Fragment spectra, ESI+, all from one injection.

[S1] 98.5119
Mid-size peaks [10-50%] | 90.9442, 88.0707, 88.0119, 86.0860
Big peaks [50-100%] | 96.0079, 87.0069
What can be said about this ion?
No confident formula. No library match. tR 0.4 min.

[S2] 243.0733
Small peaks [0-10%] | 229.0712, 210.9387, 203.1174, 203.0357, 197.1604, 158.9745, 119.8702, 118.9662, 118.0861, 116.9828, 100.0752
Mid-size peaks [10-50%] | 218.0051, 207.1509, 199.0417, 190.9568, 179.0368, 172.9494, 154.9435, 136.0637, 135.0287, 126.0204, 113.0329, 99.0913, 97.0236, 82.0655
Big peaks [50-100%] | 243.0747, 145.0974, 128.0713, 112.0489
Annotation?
C6H16N2O6P+; most likely C6H15N2O6P as [M+H]+. No structure assigned. tR 0.4 min.

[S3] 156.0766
Small peaks [0-10%] | 154.0109, 150.9634, 142.9558, 132.9563, 128.9887, 127.1063, 115.0185, 112.0632, 111.9856, 111.0720, 110.0470, 97.0634, 95.0597, 82.0517, 74.9197
Big peaks [50-100%] | 156.0770 [C6H10N3O2+ precursor], 110.0710 [C5H8N3+ (CH2O2 lost)]
Annotation?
Tentatively histidine, NC(Cc1c[nH]cn1)C(=O)O (C6H9N3O2, [M+H]+). This scan alone may not settle the call. (p = 0.63). tR 0.4 min.
Candidates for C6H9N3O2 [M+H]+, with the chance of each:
- 0.63 histidine, NC(Cc1c[nH]cn1)C(=O)O
- 0.37 something else

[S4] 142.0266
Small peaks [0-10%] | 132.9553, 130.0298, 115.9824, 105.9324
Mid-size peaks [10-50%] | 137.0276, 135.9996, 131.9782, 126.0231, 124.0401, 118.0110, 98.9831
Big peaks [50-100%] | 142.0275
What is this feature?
Ion formula probably C2H9NO4P+. tR 0.4 min.

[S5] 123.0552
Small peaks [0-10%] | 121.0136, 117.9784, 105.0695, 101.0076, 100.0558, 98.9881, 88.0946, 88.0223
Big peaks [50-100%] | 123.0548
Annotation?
C6H7N2O+; most likely C6H6N2O as [M+H]+. No structure assigned. tR 0.4 min.

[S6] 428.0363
Small peaks [0-10%] | 424.0304, 400.9754, 386.8076, 372.1701, 348.0831, 337.0861, 333.0888, 328.0551, 325.1707, 323.9384, 318.8900, 314.1382, 307.0853, 298.9288, 289.8268, 288.0617, 274.9492, 264.0301, 261.9722, 250.1005, 238.1601, 216.0273, 199.9974, 197.9523, 190.0721, 186.0754, 184.0703, 181.0615, 178.9460, 142.0344, 110.0697, 97.0293 [C5H5O2+], 85.0252
Mid-size peaks [10-50%] | 428.0388 [C10H16N5O10P2+ precursor], 137.0636
Big peaks [50-100%] | 136.0616 [C5H6N5+]
Which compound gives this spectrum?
[M+H]+ of C10H15N5O10P2; a weak lead is Adenosine 5'-diphosphate, Nc1ncnc2c1ncn2C1OC(COP(=O)(O)OP(=O)(O)O)C(O)C1O or something close to it. Class: Purine nucleotides. (p = 0.59). tR 0.5 min.
Candidates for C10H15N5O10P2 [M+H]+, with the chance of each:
- 0.26 Adenosine 5'-diphosphate, Nc1ncnc2c1ncn2C1OC(COP(=O)(O)OP(=O)(O)O)C(O)C1O
- 0.07 Adenosine 3',5'-diphosphate, Nc1ncnc2c1ncn2C1OC(COP(=O)(O)O)C(OP(=O)(O)O)C1O
- 0.06 adenosine-2'-5'-diphosphate, Nc1ncnc2c1ncn2C1OC(COP(=O)(O)O)C(O)C1OP(=O)(O)O
- 0.04 Nc1ncnc2c1ncn2C1OC(CO)C(OP(=O)(O)OP(=O)(O)O)C1O
- 0.04 Nc1ncnc2c1ncn2C1OC(CO)C(O)C1OP(=O)(O)OP(=O)(O)O
- 0.53 something else

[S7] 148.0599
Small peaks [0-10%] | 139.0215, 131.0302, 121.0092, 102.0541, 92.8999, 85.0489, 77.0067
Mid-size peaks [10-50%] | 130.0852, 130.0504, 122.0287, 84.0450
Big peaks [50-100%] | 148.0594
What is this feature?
Ion formula probably C5H10NO4+. The call may need more than this one scan. tR 0.9 min.

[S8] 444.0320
Small peaks [0-10%] | 408.7624, 407.2420, 401.0048, 339.9435, 322.9099, 320.9458, 153.0371, 152.0352 [C7H6NO3+], 148.9097, 97.0261, 84.0411
Mid-size peaks [10-50%] | 405.8862, 405.0177 [C8H15N4O11P2+ (C2HN lost)], 366.9442, 356.0034, 332.2222, 317.0436, 307.0888 [C9H15N4O8+], 304.9427, 192.9264, 172.9453, 153.0593
Big peaks [50-100%] | 152.0567 [C5H6N5O+]
What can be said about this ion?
C10H16N5O11P2+; most likely C10H15N5O11P2 as [M+H]+. No structure assigned. (p = 0.85). tR 0.9 min.
Candidates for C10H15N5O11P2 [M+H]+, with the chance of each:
- 0.30 Guanosine diphosphate, Nc1nc(=O)c2ncn(C3OC(COP(=O)(O)OP(=O)(O)O)C(O)C3O)c2[nH]1
- 0.05 Nc1nc2c(ncn2C2OC(CO)C(OP(=O)(O)OP(=O)(O)O)C2O)c(=O)[nH]1
- 0.04 Nc1nc2c(ncn2C2OC(COP(=O)(O)O)C(OP(=O)(O)O)C2O)c(=O)[nH]1
- 0.04 Nc1nc2c(ncn2C2OC(CO)C(OP(=O)(O)O)C2OP(=O)(O)O)c(=O)[nH]1
- 0.57 something else

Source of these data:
MS platform: maXis
Run details: run type: pooled QC
Title: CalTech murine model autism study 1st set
